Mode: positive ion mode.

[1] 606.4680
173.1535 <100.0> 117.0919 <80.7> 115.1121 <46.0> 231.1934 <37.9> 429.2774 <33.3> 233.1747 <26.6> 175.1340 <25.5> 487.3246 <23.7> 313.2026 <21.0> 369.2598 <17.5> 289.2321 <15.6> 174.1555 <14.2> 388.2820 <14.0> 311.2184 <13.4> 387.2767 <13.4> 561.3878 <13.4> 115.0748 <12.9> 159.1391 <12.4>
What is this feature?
By mass alone: 159.1391 C9H19O2+, 117.0919 C6H13O2+, 115.1121 C7H15O+. Retention time: 507 s.

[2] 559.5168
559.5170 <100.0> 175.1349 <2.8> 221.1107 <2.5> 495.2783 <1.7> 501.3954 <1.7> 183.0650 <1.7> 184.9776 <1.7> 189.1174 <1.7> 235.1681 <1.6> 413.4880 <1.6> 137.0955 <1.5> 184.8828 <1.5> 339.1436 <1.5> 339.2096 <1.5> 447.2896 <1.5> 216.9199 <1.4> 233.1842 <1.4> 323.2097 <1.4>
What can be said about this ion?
Composition C34H68N2NaO2+; not identified further. This ion alone may not settle the call. Retention time: 524 s.

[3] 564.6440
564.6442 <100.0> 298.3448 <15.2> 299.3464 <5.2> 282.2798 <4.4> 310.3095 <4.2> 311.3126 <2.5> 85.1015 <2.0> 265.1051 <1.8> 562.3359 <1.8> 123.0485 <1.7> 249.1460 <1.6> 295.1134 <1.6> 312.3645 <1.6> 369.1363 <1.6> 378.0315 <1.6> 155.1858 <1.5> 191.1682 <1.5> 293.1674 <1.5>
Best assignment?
Tentative composition C39H82N+. Retention time: 564 s.

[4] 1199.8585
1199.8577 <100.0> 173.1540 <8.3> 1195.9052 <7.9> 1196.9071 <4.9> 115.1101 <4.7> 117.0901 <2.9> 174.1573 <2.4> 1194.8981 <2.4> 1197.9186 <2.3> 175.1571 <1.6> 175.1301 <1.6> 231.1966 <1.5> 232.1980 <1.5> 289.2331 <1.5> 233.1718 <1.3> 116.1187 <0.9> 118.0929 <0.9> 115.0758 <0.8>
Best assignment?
By mass alone: 116.1187 C5H14N3+, 115.0758 C6H11O2+. Retention time: 513 s.

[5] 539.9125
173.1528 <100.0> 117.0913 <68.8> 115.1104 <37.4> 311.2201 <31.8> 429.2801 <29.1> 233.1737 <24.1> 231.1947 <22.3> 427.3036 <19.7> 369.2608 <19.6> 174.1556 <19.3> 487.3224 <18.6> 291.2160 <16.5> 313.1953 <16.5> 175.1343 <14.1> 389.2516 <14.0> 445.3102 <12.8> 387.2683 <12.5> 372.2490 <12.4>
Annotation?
By mass alone: 117.0913 C6H13O2+. Retention time: 490 s.

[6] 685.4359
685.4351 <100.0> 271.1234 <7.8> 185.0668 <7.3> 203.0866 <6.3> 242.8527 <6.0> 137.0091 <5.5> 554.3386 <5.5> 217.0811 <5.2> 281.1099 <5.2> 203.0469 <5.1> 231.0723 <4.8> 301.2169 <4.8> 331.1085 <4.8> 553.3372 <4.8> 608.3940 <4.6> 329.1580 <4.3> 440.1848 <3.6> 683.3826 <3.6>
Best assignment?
Tentative composition C42H63NaO4P+. This ion alone may not settle the call. Retention time: 505 s.

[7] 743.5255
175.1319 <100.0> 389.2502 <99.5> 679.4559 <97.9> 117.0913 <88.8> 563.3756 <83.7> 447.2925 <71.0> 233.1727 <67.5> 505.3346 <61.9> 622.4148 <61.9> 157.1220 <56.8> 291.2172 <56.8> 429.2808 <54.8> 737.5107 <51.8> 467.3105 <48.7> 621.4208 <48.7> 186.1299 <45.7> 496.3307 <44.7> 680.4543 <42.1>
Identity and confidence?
By mass alone: 117.0913 C6H13O2+. Retention time: 541 s.

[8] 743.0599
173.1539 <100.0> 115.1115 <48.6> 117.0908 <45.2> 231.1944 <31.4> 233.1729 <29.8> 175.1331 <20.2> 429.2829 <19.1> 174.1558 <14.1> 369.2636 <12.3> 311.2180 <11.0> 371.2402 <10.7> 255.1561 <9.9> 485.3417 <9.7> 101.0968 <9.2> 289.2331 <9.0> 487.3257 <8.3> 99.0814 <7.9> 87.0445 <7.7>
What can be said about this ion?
By mass alone: 101.0968 C6H13O+, 99.0814 C6H11O+, 87.0445 C4H7O2+. Retention time: 560 s.

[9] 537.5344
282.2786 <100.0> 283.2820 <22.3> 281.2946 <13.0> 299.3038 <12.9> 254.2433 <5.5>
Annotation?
[M+H]+ of C34H68N2O2; a weak lead is N-[2-(hexadecanoylamino)ethyl]hexadecanamide, CCCCCCCCCCCCCCCC(=O)NCCNC(=O)CCCCCCCCCCCCCCC or something close to it. Class: Fatty Acyls. Retention time: 523 s.
Peak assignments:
  282.2786: C18H36NO+
  281.2946: C18H37N2+
Candidates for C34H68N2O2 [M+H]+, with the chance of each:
  N-[2-(hexadecanoylamino)ethyl]hexadecanamide, CCCCCCCCCCCCCCCC(=O)NCCNC(=O)CCCCCCCCCCCCCCC (67%)
  other (33%)

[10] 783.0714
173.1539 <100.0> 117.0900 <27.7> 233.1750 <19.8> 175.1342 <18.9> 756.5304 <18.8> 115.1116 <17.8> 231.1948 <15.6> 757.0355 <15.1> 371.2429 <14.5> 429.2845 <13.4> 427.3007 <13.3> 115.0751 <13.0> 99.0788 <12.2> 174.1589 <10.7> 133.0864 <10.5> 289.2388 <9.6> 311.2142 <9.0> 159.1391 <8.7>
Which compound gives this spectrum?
By mass alone: 159.1391 C9H19O2+, 133.0864 C6H13O3+. Retention time: 563 s.

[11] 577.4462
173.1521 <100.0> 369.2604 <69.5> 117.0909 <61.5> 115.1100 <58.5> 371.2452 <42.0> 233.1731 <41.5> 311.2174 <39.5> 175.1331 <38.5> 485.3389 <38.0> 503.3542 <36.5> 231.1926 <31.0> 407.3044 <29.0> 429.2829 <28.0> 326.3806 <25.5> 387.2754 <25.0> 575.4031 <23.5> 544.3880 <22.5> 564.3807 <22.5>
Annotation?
Tentative composition C35H61O6+. A better scan would help confirm this. Some main peaks are unassigned, so the spectrum may be mixed. Retention time: 497 s.

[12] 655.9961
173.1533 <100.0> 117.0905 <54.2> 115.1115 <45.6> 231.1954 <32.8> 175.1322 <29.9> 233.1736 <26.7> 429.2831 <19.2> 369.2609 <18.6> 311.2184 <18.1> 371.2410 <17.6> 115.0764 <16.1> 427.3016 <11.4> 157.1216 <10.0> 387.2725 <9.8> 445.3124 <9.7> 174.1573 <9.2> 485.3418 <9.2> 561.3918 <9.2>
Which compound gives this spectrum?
By mass alone: 115.0764 C6H11O2+. Retention time: 527 s.

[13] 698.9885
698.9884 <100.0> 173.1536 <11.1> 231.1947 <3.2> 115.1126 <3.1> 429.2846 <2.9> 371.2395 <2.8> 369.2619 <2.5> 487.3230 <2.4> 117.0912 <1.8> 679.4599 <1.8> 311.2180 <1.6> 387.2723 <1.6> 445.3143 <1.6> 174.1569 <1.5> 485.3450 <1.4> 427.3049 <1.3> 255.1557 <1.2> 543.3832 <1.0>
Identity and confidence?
By mass alone: 115.1126 C7H15O+. Retention time: 535 s.

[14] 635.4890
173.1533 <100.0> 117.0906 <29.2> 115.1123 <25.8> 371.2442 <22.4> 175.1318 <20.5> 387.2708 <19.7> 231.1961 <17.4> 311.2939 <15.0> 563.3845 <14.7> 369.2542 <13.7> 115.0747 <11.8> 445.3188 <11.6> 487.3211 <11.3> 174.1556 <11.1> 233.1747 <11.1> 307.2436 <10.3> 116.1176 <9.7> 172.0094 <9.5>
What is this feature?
Tentative composition C38H67O7+. A better scan would help confirm this. Retention time: 515 s.
Peak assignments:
  445.3188: C24H45O7+
  311.2939: C20H39O2+
  307.2436: C23H31+
  231.1961: C13H27O3+
  117.0906: C6H13O2+
  115.1123: C7H15O+
  115.0747: C6H11O2+

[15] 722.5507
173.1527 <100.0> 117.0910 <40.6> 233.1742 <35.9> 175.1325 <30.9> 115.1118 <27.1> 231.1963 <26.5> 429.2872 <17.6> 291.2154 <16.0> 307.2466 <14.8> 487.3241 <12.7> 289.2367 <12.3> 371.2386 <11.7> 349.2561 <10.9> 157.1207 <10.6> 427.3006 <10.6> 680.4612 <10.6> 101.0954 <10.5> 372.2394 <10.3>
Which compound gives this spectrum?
Ranked ion formulas (unconfirmed): C37H76N3O10+ (91% of fragment height). Retention time: 543 s.

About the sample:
Sample origin: Homo sapiens
Acquired on: maXis
Preparation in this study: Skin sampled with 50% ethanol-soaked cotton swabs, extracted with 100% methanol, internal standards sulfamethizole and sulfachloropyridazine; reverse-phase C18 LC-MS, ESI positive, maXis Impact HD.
Time: lab visit
Side: Right
Treatment: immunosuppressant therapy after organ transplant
Material: axilla skin swab
Extract: methanol 100%
Clinical group: transplant recipients, chronic illness
Method: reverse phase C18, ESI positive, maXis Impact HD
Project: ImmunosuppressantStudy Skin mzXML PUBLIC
